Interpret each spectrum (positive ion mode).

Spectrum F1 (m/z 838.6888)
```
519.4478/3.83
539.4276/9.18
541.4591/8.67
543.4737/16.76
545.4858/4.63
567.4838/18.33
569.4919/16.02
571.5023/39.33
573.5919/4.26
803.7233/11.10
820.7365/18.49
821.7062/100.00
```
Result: Tentative composition C53H92NO6+. Some main peaks are unassigned, so the spectrum may be mixed. Retention 1540 s.

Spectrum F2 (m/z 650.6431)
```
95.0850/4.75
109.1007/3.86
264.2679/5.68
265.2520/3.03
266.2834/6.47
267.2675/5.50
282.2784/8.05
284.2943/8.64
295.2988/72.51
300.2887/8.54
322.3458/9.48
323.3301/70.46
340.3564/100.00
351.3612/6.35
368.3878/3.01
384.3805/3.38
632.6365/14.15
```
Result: C42H84NO3+; most likely C42H83NO3 as [M+H]+. No structure assigned. Likely class: Sphingolipids. Retention 1540 s.
Annotated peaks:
  95.0850 C7H11+
  264.2679 C18H34N+
  266.2834 C18H36N+
  267.2675 C18H35O+
  282.2784 C18H36NO+
  284.2943 C18H38NO+
  295.2988 C20H39O+
  300.2887 C18H38NO2+
  322.3458 C22H44N+
  323.3301 C22H43O+
  340.3564 C22H46NO+
  351.3612 C24H47O+

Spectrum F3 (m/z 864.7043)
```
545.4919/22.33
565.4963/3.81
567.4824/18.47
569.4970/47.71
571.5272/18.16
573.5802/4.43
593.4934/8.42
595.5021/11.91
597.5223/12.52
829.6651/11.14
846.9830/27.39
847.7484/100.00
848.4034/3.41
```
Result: Tentative composition C55H94NO6+. This scan alone may not settle the call. Retention 1549 s.

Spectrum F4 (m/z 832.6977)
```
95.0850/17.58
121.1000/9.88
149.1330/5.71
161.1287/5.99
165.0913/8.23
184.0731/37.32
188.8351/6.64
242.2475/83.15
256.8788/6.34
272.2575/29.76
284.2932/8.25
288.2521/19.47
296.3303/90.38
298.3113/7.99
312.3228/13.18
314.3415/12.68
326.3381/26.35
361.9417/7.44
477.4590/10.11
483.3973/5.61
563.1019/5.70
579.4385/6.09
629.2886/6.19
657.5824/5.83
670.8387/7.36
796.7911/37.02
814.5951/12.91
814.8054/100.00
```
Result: Small ions: 165.0913 C10H13O2+, 121.1000 C9H13+, 95.0850 C7H11+. Retention 1547 s.

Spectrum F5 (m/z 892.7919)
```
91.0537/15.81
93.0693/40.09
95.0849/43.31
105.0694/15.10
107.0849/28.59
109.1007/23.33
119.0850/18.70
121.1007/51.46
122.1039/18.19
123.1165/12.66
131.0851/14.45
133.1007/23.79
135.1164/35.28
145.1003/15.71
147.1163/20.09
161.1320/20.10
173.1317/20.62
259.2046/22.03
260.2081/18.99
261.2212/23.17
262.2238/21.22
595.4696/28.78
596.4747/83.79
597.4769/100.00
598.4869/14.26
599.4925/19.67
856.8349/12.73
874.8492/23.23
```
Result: Small ions: 173.1317 C13H17+, 161.1320 C12H17+, 147.1163 C11H15+, 145.1003 C11H13+, 135.1164 C10H15+, 133.1007 C10H13+, 131.0851 C10H11+, 123.1165 C9H15+, 121.1007 C9H13+, 119.0850 C9H11+, 109.1007 C8H13+, 107.0849 C8H11+, 105.0694 C8H9+, 95.0849 C7H11+, 93.0693 C7H9+, 91.0537 C7H7+. Possible markers: 91.0537 (benzyl or tropylium). Retention 1542 s.

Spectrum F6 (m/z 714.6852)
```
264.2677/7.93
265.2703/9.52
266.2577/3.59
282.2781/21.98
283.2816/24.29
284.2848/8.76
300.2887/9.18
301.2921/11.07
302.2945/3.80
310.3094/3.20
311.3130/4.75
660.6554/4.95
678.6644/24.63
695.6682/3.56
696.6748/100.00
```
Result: Ion formula C44H90NO5+; adduct and structure open. The selected precursor is its M+2 isotope peak. Retention 1538 s.

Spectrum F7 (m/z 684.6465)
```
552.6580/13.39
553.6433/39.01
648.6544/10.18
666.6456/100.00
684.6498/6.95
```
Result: Tentative composition C42H86NO5+. Retention 1544 s.

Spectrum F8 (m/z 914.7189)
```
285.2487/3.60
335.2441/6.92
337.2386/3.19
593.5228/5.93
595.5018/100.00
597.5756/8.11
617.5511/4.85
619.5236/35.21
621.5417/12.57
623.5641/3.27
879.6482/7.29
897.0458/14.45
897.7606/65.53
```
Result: Ion formula C59H96NO6+; adduct and structure open. This scan alone may not settle the call. Retention 1534 s.

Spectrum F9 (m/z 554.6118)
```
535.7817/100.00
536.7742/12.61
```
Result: Tentative composition C37H78NO+. The selected precursor is its M+2 isotope peak. Retention 1545 s.

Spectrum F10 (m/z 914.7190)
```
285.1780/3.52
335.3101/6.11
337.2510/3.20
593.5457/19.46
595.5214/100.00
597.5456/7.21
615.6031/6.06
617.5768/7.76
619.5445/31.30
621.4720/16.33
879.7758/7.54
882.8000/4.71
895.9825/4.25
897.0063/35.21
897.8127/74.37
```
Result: Tentative composition C59H96NO6+. Retention 1544 s.
Annotated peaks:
  593.5457 C38H73O4+
  595.5214 C44H67+
  615.6031 C42H79O2+
  619.5445 C43H71O2+
  621.4720 C40H63NO4+•

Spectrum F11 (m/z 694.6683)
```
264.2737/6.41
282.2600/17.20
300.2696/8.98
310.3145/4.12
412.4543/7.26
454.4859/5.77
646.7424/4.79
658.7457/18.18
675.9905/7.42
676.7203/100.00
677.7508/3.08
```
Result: Ion formula C44H88NO4+; adduct and structure open. This scan alone may not settle the call. Some main peaks are unassigned, so the spectrum may be mixed. Retention 1538 s.

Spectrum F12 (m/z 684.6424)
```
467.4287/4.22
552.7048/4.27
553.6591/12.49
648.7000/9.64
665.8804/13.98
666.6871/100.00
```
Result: Reads as inorganic or metal-containing ion. Retention 1534 s.

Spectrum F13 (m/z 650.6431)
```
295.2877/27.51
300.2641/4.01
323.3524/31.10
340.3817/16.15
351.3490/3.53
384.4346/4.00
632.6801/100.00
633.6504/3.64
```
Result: Tentative composition C42H84NO3+. This scan alone may not settle the call. Retention 1540 s.

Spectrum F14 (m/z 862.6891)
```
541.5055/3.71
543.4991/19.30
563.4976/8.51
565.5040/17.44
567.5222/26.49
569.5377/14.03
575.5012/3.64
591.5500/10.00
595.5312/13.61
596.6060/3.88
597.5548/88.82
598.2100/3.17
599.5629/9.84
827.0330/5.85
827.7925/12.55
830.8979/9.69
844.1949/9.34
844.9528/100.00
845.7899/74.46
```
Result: Tentative composition C55H92NO6+. Retention 1534 s.

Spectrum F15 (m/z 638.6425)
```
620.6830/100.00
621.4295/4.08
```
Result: Ion formula C41H84NO3+; adduct and structure open. This scan alone may not settle the call. Some main peaks are unassigned, so the spectrum may be mixed. Retention 1533 s.

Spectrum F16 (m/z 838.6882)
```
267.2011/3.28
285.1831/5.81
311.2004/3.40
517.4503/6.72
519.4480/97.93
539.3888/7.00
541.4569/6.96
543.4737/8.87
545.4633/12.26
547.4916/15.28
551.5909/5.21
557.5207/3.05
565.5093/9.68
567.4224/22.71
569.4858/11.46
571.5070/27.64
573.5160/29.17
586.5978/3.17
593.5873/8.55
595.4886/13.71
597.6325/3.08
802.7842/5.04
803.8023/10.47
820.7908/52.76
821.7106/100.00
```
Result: Tentative composition C53H92NO6+. Retention 1550 s.

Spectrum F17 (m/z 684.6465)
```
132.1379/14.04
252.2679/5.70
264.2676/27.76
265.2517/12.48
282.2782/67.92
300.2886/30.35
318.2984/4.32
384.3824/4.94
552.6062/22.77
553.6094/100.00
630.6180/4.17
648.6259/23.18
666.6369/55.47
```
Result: Ion formula C42H86NO5+; adduct and structure open. Likely class: Sphingolipids. Retention 1543 s.
Annotated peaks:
  132.1379 C7H18NO+
  252.2679 C17H34N+
  264.2676 C18H34N+
  265.2517 C18H33O+
  282.2782 C18H36NO+
  300.2886 C18H38NO2+
  318.2984 C18H40NO3+
  384.3824 C24H50NO2+
  552.6062 C37H78NO+
  630.6180 C42H80NO2+ loss of 3 H2O
  648.6259 C42H82NO3+ loss of 2 H2O
  666.6369 C42H84NO4+ loss of H2O

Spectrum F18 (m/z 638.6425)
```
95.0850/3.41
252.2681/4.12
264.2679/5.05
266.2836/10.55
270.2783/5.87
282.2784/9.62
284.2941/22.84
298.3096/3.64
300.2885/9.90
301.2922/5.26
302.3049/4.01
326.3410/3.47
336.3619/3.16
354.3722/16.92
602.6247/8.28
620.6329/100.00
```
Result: Likely the lipid Cer 41:0;O2 (C41H83NO3, [M+H]+). Retention 1532 s.
Annotated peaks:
  252.2681 C17H34N+
  264.2679 C18H34N+
  266.2836 C18H36N+
  270.2783 C17H36NO+
  282.2784 C18H36NO+
  284.2941 C18H38NO+
  300.2885 C18H38NO2+
  302.3049 C18H40NO2+
  354.3722 C23H48NO+
  620.6329 C41H82NO2+ loss of H2O

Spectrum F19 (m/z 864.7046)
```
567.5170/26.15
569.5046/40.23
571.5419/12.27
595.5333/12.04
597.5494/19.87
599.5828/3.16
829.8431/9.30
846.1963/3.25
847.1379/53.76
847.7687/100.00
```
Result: Tentative composition C55H94NO6+. Some main peaks are unassigned, so the spectrum may be mixed. Retention 1539 s.

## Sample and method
Source given for the study: soil microbial community
MS platform: LTQ Orbitrap Velos Pro
Time: 30 min after wet-up
Treatment: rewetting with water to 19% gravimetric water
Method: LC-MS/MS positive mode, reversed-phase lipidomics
Material: arid grassland soil
Title: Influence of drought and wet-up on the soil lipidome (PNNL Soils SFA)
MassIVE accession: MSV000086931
